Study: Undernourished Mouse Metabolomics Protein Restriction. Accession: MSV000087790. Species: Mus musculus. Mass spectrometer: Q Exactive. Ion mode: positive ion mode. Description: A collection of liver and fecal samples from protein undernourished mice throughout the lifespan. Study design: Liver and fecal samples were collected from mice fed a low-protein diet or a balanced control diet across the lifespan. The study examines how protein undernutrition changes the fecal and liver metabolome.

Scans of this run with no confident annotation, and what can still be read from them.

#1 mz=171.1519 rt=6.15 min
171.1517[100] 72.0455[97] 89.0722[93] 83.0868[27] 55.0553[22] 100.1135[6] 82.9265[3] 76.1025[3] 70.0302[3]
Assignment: Small ions: 72.0455 C3H6NO+, 55.0553 C4H7+. Formula: undetermined. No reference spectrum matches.

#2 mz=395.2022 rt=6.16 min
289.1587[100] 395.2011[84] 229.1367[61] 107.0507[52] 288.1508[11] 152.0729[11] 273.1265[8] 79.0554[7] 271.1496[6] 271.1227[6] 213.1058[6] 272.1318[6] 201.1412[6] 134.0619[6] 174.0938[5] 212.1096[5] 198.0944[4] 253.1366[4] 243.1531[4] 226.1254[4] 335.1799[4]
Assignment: Ion formula probably C20H31N2O4S+. Confidence 0.73.
Peak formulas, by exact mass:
- 79.0554 C6H7+
- 152.0729 C5H14NO2S+
- 174.0938 C8H16NOS+
- 198.0944 C10H16NOS+ (loss of C10H15NO3)
- 201.1412 C10H21N2S+ (loss of C10H10O4)
- 212.1096 C11H18NOS+ (loss of C9H13NO3)
- 213.1058 C10H17N2OS+ (loss of C10H14O3)
- 229.1367 C11H21N2OS+ (loss of C9H10O3)
- 271.1496 C13H23N2O2S+ (loss of C7H8O2)
- 272.1318 C13H22NO3S+ (loss of C7H9NO)
- 273.1265 C12H21N2O3S+ (loss of C8H10O)
- 289.1587 C13H25N2O3S+ (loss of C7H6O)
- 395.2011 precursor

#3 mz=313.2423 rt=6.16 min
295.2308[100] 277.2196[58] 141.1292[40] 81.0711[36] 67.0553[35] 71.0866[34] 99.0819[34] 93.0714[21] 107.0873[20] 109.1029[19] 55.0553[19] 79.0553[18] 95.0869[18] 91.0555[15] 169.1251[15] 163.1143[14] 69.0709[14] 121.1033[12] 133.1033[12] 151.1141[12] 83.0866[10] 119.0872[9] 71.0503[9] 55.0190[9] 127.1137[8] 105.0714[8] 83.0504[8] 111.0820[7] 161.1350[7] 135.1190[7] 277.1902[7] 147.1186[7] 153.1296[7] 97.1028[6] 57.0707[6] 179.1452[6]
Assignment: Precursor loses H2O to 295.2308, 2 H2O to 277.2196. Small ions: 83.0866 C6H11+, 81.0711 C6H9+, 79.0553 C6H7+, 71.0866 C5H11+, 71.0503 C4H7O+, 69.0709 C5H9+, 67.0553 C5H7+, 57.0707 C4H9+, 55.0553 C4H7+, 55.0190 C3H3O+. Formula: undetermined. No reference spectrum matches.

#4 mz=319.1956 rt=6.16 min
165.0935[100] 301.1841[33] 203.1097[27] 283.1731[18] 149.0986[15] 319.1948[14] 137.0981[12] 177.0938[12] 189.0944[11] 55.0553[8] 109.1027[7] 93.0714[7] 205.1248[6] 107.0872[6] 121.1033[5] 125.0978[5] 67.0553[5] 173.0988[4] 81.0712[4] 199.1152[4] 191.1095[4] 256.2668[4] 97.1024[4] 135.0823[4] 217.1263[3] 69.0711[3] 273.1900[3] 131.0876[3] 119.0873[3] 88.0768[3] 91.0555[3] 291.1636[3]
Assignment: Precursor loses H2O to 301.1841, 2 H2O to 283.1731. Small ions: 55.0553 C4H7+. Formula candidates: C16H31O4S+, score 0.23. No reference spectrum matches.

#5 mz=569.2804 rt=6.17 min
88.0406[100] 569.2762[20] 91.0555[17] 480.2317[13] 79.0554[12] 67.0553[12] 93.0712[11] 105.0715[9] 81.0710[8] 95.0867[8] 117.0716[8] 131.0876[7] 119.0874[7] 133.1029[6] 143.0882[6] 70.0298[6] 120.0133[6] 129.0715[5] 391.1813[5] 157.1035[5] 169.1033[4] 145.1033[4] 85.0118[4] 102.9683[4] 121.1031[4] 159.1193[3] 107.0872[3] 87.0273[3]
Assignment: Small ions: 95.0867 C7H11+, 81.0710 C6H9+, 79.0554 C6H7+, 70.0298 C3H4NO+, 67.0553 C5H7+. Formula: undetermined. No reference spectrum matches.

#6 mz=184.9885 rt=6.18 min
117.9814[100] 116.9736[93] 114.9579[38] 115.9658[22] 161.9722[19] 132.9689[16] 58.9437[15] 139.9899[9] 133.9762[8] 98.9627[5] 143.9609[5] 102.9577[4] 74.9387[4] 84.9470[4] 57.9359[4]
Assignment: Likely inorganic or metal-containing ion. Confidence 0.80.

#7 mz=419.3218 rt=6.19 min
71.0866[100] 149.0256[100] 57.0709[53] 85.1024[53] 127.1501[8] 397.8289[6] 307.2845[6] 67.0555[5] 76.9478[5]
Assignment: Small ions: 85.1024 C6H13+, 71.0866 C5H11+, 57.0709 C4H9+. Formula: undetermined. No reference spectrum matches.

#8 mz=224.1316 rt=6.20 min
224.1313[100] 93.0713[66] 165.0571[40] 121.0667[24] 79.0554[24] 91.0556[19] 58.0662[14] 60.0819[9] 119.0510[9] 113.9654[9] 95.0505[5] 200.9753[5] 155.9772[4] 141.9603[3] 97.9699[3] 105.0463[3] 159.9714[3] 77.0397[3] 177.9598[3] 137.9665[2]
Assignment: Precursor loses C3H9N to 165.0571. Small ions: 60.0819 C3H10N+, 58.0662 C3H8N+. Formula: undetermined. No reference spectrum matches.

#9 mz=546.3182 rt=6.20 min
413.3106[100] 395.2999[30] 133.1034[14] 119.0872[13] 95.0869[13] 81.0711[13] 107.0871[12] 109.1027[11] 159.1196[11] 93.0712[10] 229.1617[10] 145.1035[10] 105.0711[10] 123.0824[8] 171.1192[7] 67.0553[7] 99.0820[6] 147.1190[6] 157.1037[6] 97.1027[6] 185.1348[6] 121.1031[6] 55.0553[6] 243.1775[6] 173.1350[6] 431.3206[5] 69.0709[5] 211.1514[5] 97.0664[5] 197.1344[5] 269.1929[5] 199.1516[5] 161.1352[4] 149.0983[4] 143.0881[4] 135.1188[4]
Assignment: Small ions: 105.0711 C8H9+, 69.0709 C5H9+, 67.0553 C5H7+, 55.0553 C4H7+. Formula: undetermined. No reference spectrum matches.

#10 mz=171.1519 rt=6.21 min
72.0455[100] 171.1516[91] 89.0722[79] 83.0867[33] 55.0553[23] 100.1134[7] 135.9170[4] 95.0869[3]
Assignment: Small ions: 83.0867 C6H11+, 72.0455 C3H6NO+, 55.0553 C4H7+. Formula: undetermined. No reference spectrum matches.

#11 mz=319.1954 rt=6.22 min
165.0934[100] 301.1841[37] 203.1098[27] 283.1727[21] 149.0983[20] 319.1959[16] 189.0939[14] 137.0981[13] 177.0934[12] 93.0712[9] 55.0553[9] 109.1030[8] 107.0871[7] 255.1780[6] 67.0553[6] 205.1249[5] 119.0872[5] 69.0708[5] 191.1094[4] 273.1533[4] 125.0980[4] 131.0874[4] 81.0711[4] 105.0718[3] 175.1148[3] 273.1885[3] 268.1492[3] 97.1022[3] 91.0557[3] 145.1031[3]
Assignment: Precursor loses H2O to 301.1841, 2 H2O to 283.1727. Small ions: 67.0553 C5H7+, 55.0553 C4H7+. Formula candidates: C16H31O4S+, score 0.23. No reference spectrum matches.

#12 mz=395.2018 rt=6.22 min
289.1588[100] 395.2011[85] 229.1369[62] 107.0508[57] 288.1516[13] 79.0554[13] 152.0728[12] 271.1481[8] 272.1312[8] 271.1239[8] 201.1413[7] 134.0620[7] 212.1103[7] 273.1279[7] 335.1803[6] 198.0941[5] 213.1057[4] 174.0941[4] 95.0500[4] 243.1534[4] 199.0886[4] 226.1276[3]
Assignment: Ion formula probably C20H31N2O4S+. Confidence 0.73.
Peak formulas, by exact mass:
- 79.0554 C6H7+
- 198.0941 C10H16NOS+ (loss of C10H15NO3)
- 201.1413 C10H21N2S+ (loss of C10H10O4)
- 212.1103 C11H18NOS+ (loss of C9H13NO3)
- 213.1057 C10H17N2OS+ (loss of C10H14O3)
- 229.1369 C11H21N2OS+ (loss of C9H10O3)
- 271.1481 C13H23N2O2S+ (loss of C7H8O2)
- 272.1312 C13H22NO3S+ (loss of C7H9NO)
- 273.1279 C12H21N2O3S+ (loss of C8H10O)
- 289.1588 C13H25N2O3S+ (loss of C7H6O)
- 335.1803 C18H27N2O2S+ (loss of C2H4O2)
- 395.2011 precursor

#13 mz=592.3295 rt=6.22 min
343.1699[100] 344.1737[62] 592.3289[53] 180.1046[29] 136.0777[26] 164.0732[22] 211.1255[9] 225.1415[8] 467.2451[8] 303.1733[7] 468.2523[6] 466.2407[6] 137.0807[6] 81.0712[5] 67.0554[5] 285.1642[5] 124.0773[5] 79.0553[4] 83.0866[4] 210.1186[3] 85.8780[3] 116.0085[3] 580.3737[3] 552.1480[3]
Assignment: Ion formula probably C28H50NO12+. The call may need more than this one scan.

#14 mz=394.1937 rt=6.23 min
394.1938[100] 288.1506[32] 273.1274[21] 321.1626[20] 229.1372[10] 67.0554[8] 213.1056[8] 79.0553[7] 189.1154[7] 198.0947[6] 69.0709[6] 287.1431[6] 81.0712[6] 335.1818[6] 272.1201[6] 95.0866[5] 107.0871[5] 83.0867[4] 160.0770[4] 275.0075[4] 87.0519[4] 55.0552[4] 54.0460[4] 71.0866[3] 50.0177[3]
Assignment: Small ions: 95.0866 C7H11+, 83.0867 C6H11+, 79.0553 C6H7+, 71.0866 C5H11+, 69.0709 C5H9+, 67.0554 C5H7+, 55.0552 C4H7+. Formula: undetermined. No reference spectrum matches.

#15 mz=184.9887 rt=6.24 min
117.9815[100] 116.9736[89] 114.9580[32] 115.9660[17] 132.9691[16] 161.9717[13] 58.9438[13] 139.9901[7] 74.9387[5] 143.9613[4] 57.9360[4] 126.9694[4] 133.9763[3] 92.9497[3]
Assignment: Likely inorganic or metal-containing ion. Confidence 0.80.

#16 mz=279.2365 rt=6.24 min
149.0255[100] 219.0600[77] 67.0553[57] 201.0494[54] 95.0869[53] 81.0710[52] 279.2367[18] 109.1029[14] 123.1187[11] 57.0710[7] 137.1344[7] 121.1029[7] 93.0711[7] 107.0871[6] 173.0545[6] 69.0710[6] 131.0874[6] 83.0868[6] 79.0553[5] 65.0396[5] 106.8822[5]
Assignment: Small ions: 69.0710 C5H9+, 67.0553 C5H7+, 57.0710 C4H9+. Formula: undetermined. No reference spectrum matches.
